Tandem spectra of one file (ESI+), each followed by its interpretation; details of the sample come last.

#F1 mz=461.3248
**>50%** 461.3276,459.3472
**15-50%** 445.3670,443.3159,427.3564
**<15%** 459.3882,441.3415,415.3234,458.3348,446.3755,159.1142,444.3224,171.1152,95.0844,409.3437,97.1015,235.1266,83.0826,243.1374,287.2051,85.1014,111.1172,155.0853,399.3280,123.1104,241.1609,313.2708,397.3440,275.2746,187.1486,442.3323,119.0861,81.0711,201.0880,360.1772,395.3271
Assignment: Ion formula probably C28H45O5+. This scan alone may not settle the call. It comes off at 446 s.

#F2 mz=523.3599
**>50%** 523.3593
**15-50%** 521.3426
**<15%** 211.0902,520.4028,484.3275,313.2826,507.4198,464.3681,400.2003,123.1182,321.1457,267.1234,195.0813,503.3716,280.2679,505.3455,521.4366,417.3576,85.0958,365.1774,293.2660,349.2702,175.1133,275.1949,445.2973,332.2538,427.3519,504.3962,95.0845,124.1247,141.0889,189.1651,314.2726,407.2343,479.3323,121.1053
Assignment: Ion formula probably C28H52NaO7+. It comes off at 453 s.

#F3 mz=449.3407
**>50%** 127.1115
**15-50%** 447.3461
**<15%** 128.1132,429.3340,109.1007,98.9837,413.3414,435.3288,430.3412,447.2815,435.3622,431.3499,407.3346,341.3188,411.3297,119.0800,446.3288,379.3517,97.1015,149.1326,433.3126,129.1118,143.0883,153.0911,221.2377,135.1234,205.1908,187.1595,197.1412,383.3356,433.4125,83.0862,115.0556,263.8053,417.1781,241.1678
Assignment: Ion C24H50O5P+, likely [M+H]+ of C24H49O5P; structure open. Another ion of the same compound would help confirm this. It comes off at 456 s.
Peak formulas, by exact mass: 98.9837 = H4O4P+ | 109.1007 = C8H13+ | 127.1115 = C8H15O+

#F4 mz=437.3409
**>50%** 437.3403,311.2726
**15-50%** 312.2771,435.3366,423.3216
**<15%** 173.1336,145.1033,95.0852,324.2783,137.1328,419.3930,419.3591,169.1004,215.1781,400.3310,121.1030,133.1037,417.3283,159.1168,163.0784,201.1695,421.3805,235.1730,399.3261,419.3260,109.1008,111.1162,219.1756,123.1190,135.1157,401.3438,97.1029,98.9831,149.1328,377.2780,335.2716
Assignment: Ion formula probably C30H45O2+. It comes off at 455 s.

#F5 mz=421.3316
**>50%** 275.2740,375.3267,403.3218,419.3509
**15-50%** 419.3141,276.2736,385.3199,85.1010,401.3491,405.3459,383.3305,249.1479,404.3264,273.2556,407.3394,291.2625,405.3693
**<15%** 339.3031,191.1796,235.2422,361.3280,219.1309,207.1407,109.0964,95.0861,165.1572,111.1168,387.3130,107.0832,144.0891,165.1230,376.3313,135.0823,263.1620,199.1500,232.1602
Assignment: Ion formula C26H45O4+; adduct and structure open. It comes off at 450 s.

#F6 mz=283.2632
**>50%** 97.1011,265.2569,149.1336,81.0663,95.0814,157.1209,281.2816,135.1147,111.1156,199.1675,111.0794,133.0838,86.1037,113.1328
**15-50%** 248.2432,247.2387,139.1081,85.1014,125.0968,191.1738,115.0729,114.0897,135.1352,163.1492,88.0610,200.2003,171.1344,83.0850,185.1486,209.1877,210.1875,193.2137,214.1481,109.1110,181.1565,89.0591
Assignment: Ion formula C18H35O2+; adduct and structure open. Some main peaks are unassigned, so the spectrum may be mixed. It comes off at 452 s.

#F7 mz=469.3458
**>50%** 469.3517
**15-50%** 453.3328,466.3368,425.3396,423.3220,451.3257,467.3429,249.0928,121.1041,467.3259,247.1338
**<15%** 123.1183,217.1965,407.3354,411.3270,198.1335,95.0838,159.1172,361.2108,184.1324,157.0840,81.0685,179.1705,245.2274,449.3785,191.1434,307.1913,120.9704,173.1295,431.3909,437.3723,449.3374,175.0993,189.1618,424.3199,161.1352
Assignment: Neutral losses: HF to 449.3374. Small ions: 159.1172 C12H15+. It comes off at 449 s.

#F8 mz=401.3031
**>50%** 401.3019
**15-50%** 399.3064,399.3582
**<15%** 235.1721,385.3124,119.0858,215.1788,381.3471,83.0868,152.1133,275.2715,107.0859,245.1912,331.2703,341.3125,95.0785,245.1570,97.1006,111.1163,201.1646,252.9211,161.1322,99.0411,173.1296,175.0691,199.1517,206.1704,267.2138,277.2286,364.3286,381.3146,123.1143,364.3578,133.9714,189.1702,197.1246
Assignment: Ion formula probably C24H42NaO3+. Another ion of the same compound would help confirm this. It comes off at 446 s.

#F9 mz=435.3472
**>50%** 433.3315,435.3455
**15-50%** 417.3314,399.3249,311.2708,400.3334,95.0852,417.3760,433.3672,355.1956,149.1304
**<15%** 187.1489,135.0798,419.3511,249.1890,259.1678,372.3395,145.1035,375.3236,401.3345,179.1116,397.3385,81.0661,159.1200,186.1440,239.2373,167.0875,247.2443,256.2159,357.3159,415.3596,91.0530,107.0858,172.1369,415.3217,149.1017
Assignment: Ion formula C27H47O4+; adduct and structure open. It comes off at 450 s.

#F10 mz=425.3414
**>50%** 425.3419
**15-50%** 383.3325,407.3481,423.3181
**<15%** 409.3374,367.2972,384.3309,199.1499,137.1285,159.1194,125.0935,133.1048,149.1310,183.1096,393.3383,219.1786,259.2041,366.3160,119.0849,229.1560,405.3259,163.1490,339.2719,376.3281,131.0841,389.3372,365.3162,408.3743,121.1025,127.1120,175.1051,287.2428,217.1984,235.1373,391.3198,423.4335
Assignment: Ion formula probably C29H45O2+. It comes off at 448 s.

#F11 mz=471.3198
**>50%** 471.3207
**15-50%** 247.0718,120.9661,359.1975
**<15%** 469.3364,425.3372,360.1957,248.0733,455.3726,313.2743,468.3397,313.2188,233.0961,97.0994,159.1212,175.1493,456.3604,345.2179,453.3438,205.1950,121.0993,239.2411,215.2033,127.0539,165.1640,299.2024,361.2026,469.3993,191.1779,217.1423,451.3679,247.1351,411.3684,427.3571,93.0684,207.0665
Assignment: Ion formula probably C24H49NaO5P+. This scan alone may not settle the call. It comes off at 455 s.

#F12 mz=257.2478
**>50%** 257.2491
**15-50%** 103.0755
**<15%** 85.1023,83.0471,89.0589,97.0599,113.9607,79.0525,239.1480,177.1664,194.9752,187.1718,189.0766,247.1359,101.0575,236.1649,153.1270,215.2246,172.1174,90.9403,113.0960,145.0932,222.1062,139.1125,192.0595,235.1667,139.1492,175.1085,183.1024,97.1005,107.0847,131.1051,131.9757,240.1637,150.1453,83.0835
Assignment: Small ions: 113.0960 C7H13O+, 103.0755 C5H11O2+, 97.1005 C7H13+, 89.0589 C4H9O2+. It comes off at 445 s.

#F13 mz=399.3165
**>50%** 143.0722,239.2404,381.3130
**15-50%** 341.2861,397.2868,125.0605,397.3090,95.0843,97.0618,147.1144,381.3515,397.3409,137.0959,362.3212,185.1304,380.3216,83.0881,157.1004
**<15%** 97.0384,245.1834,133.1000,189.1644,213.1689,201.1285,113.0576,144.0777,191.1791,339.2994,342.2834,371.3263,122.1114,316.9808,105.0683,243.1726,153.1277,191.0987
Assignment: Small ions: 157.1004 C12H13+, 153.1277 C10H17O+, 137.0959 C9H13O+. It comes off at 450 s.

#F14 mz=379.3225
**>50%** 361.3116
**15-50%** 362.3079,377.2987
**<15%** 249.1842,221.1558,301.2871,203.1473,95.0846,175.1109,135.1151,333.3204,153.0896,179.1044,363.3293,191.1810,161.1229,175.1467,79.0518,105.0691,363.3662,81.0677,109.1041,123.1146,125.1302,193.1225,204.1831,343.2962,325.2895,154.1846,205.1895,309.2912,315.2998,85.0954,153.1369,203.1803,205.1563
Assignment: Ion formula probably C24H43O3+. This scan alone may not settle the call. It comes off at 445 s.

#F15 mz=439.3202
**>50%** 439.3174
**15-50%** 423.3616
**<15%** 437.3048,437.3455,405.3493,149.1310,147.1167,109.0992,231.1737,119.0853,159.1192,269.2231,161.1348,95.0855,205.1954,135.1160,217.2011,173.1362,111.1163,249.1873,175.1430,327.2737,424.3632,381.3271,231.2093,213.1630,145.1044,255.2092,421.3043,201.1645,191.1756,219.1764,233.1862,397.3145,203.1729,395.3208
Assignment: Ion formula probably C27H44NaO3+. Another ion of the same compound would help confirm this. It comes off at 443 s.

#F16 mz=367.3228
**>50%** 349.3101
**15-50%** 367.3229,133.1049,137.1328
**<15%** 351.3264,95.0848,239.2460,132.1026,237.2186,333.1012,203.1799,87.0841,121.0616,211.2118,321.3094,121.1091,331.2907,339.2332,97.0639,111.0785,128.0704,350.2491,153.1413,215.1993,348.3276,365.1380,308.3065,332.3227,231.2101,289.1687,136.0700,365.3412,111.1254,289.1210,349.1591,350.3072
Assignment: Small ions: 137.1328 C10H17+, 128.0704 C6H10NO2+, 95.0848 C7H11+. It comes off at 451 s.
